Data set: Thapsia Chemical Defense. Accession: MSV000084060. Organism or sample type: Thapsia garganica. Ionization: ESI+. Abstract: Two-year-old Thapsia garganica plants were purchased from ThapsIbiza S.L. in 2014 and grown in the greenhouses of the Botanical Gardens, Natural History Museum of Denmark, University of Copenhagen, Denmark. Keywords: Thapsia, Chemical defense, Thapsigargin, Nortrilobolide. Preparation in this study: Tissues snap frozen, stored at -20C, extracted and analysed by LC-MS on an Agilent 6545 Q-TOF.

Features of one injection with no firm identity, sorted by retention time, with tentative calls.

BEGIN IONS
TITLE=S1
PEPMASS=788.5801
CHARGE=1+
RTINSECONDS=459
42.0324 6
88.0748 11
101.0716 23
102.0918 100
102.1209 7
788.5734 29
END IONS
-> Fragments with one fitting formula: 102.0918 C5H12NO+, 101.0716 C4H9N2O+, 88.0748 C4H10NO+.

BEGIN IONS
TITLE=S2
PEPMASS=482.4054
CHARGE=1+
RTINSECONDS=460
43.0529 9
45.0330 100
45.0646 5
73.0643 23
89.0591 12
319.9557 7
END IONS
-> Ion C25H56NO7+, likely [M+NH4]+ of C25H52O7; structure open. A better scan would help confirm this.
Ranked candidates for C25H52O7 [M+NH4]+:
- CCCCCCCCCCCCCOCCOCCOCCOCCOCCOCCO (9%)
- CCCCCCCCCCCC(C)OCCOCCOCCOCCOCCOCCO (in silico) (5%)
- none of these (86%)

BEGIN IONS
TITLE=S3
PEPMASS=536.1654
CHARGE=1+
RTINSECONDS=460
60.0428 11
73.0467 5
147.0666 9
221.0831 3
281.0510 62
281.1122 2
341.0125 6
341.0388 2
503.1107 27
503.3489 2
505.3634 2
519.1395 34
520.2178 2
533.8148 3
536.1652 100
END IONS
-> Reads as siloxane background ion.

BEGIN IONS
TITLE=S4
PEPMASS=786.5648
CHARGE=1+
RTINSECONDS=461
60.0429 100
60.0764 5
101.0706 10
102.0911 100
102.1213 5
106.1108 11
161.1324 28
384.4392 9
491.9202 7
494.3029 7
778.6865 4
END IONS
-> Fragments with one fitting formula: 161.1324 C12H17+, 101.0706 C4H9N2O+.

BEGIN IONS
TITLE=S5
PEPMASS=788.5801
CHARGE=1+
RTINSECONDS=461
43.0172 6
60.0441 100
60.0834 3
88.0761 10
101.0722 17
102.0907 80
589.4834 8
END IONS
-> Fragments with one fitting formula: 88.0761 C4H10NO+, 60.0441 C2H6NO+, 43.0172 C2H3O+.

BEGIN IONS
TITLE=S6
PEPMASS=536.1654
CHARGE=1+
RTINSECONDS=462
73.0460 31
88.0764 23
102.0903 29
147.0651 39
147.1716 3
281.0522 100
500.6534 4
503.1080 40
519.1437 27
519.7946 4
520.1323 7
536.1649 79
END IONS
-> Reads as siloxane background ion. A better scan would help confirm this.

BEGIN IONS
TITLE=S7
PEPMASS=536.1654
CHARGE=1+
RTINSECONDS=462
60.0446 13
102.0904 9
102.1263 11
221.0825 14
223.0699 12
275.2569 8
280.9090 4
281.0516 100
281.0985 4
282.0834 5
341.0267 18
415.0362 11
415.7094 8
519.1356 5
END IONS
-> Reads as siloxane background ion. A better scan would help confirm this.

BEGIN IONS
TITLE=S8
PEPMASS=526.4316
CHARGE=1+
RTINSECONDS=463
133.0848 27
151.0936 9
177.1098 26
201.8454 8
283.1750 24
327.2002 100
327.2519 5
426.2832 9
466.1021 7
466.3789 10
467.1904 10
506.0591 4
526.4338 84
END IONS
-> Ion C27H60NO8+, likely [M+NH4]+ of C27H56O8; structure open. A better scan would help confirm this.
Ranked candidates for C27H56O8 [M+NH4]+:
- CCCCCCCCCCCCCOCCOCCOCCOCCOCCOCCOCCO (10%)
- CCCCCCCCCCCC(C)OCCOCCOCCOCCOCCOCCOCCO (in silico) (9%)
- CC(C)CCCCCCCCCCOCCOCCOCCOCCOCCOCCOCCO (4%)
- CCCCC(CCCC)(CCCC)OCCOCCOCCOCCOCCOCCOCCO (4%)
- none of these (73%)

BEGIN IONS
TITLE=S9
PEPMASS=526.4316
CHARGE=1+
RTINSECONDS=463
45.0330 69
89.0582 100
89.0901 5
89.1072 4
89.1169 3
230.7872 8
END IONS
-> Ion C27H60NO8+, likely [M+NH4]+ of C27H56O8; structure open. Likely class: Organooxygen compounds.
Ranked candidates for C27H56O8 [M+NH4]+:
- CCCCCCCCCCCCCOCCOCCOCCOCCOCCOCCOCCO (15%)
- CC(C)CCCCCCCCCCOCCOCCOCCOCCOCCOCCOCCO (4%)
- none of these (81%)

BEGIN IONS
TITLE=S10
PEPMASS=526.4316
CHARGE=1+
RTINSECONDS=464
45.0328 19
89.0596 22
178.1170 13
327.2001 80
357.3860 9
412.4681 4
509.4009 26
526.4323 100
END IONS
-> Main product ions: 509.4009 C27H57O8+, 327.2001 C14H31O8+. Ion C27H60NO8+, likely [M+NH4]+ of C27H56O8; structure open.
Ranked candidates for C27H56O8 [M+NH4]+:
- CCCCCCCCCCCCCOCCOCCOCCOCCOCCOCCOCCO (9%)
- CCCCCCCCCCCC(C)OCCOCCOCCOCCOCCOCCOCCO (in silico) (3%)
- none of these (88%)

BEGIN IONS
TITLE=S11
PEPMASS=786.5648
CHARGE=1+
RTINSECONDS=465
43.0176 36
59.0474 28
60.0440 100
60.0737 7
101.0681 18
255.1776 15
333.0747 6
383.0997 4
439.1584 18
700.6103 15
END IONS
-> Tentatively the lipid PS 37:1 (C43H82NO10P, [M+H-H2O]+). A better scan would help confirm this.

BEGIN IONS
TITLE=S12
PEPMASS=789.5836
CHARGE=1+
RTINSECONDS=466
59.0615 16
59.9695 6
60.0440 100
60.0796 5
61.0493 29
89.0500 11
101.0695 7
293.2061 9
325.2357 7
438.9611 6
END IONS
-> Fragments with one fitting formula: 101.0695 C4H9N2O+, 60.0440 C2H6NO+.

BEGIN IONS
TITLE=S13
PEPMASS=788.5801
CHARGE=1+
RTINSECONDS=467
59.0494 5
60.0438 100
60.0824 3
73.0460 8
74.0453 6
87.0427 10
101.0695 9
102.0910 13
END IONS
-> Fragments with one fitting formula: 101.0695 C4H9N2O+, 87.0427 C4H7O2+, 60.0438 C2H6NO+.

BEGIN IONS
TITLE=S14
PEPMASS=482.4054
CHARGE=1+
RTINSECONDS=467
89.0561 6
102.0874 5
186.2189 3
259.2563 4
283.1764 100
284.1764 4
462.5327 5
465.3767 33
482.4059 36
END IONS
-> Neutral losses: NH3 to 465.3767. Ion formula C25H56NO7+; adduct and structure open. A better scan would help confirm this.

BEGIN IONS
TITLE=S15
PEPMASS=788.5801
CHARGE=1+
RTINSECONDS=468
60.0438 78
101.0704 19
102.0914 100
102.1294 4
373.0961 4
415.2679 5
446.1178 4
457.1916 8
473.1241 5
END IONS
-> Fragments with one fitting formula: 101.0704 C4H9N2O+, 60.0438 C2H6NO+.

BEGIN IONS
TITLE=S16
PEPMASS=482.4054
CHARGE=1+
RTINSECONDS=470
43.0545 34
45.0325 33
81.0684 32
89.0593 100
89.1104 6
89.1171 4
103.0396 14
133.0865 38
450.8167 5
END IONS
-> Ion C25H56NO7+, likely [M+NH4]+ of C25H52O7; structure open. Likely class: Organooxygen compounds. A better scan would help confirm this.
Ranked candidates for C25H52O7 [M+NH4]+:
- CCCCCCCCCCCCCOCCOCCOCCOCCOCCOCCO (20%)
- CCCCCCCCCCCC(C)OCCOCCOCCOCCOCCOCCO (in silico) (9%)
- none of these (71%)

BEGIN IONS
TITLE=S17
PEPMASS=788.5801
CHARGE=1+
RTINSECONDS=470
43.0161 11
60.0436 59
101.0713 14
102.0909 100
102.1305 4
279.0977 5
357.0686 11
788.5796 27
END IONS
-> Fragments with one fitting formula: 101.0713 C4H9N2O+, 60.0436 C2H6NO+.

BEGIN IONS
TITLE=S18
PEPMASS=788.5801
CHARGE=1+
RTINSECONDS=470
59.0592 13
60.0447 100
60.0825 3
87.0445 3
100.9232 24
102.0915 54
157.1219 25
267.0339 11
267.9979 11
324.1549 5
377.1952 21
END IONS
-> Fragments with one fitting formula: 102.0915 C5H12NO+, 60.0447 C2H6NO+, 59.0592 C2H7N2+.

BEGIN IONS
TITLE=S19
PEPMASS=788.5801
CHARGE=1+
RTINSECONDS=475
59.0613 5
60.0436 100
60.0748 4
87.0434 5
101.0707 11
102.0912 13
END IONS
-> Fragments with one fitting formula: 101.0707 C4H9N2O+, 87.0434 C4H7O2+, 60.0436 C2H6NO+.

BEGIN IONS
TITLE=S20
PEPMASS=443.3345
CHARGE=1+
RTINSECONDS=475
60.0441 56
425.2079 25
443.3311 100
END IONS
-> Ion formula probably C23H48NaO6+. A better scan would help confirm this.

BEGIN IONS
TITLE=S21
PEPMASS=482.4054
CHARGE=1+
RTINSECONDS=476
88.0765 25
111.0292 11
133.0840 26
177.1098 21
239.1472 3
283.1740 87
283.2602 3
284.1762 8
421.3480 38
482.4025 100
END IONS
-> Ion formula C25H56NO7+; adduct and structure open. Likely class: Organooxygen compounds. A better scan would help confirm this.

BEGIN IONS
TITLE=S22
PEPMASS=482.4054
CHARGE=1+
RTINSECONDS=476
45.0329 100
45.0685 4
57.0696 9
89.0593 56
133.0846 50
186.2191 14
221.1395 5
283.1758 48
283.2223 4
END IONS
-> Fragment formulas: 283.1758 C12H27O7+, 57.0696 C4H9+, 45.0685 C3H9+, 45.0329 C2H5O+. Ion C25H56NO7+, likely [M+NH4]+ of C25H52O7; structure open. Likely class: Organooxygen compounds.
Ranked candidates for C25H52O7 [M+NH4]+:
- CCCCCCCCCCCCCOCCOCCOCCOCCOCCOCCO (12%)
- CCCCCCCCCCCC(C)OCCOCCOCCOCCOCCOCCO (in silico) (7%)
- none of these (81%)

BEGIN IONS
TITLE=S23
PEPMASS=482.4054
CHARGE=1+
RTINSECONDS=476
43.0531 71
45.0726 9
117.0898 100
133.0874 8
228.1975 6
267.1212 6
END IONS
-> Ion C25H56NO7+, likely [M+NH4]+ of C25H52O7; structure open. A better scan would help confirm this.
Ranked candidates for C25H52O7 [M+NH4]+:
- CCCCCCCCCCCCCOCCOCCOCCOCCOCCOCCO (9%)
- CCCCCCCCCCCC(C)OCCOCCOCCOCCOCCOCCO (in silico) (5%)
- none of these (86%)

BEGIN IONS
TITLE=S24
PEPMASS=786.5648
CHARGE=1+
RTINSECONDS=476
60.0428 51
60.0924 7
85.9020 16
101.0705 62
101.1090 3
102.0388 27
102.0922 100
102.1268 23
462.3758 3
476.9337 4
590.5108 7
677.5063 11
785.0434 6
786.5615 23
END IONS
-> Ion formula probably C43H81NO9P+. A better scan would help confirm this.

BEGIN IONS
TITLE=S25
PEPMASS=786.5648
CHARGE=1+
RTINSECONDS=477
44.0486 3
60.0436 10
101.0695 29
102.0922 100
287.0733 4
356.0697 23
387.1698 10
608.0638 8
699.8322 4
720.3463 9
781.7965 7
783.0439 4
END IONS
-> Ion formula probably C43H81NO9P+. A better scan would help confirm this.
